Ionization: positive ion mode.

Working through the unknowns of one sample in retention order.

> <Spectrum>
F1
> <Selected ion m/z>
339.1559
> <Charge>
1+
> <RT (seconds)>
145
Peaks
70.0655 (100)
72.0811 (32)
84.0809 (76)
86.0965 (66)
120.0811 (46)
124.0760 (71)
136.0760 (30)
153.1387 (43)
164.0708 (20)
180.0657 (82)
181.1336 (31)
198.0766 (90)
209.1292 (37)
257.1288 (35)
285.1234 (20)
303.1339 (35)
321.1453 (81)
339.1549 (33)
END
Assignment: Mass differences fit H2O to 321.1453, C8H13NO5 to 136.0760. Formula candidates: C16H23N2O6+ 0.85. If right, neutral C16H22N2O6, [M+H]+. Under C16H23N2O6+: peaks explained: 321.1453 C16H21N2O5+, 303.1339 C16H19N2O4+, 285.1234 C16H17N2O3+, 257.1288 C15H17N2O2+, 209.1292 C11H17N2O2+, 198.0766 C9H12NO4+, 181.1336 C10H17N2O+, 180.0657 C9H10NO3+, 164.0708 C9H10NO2+, 153.1387 C9H17N2+, 136.0760 C8H10NO+, 124.0760 C7H10NO+, 120.0811 C8H10N+, 86.0965 C5H12N+, 84.0809 C5H10N+, 72.0811 C4H10N+, 70.0655 C4H8N+. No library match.

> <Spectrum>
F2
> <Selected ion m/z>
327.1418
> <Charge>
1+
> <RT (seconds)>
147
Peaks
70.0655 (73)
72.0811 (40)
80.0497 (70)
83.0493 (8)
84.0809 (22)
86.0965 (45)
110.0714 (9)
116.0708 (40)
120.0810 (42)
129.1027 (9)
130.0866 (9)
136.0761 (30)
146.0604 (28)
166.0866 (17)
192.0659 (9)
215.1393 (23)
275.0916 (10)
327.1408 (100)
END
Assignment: Low-mass fragments fit 166.0866 C9H12NO2+, 136.0761 C8H10NO+, 130.0866 C6H12NO2+, 129.1027 C6H13N2O+, 120.0810 C8H10N+, 116.0708 C5H10NO2+, 110.0714 C5H8N3+, 86.0965 C5H12N+, 84.0809 C5H10N+, 83.0493 C5H7O+, 80.0497 C5H6N+, 72.0811 C4H10N+, 70.0655 C4H8N+. Often a marker: 136.0761 (tyrosine immonium), 120.0810 (phenylalanine immonium), 86.0965 (leucine or isoleucine immonium); isomers are possible. No formula scored well. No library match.

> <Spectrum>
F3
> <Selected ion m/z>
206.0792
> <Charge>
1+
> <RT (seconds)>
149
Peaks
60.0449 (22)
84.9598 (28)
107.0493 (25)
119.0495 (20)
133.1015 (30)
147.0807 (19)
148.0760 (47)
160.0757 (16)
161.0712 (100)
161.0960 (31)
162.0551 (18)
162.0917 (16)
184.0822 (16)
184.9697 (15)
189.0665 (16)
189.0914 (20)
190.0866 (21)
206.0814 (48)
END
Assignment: Tentative composition C9H13NNaO3+. This ion alone may not settle the call.
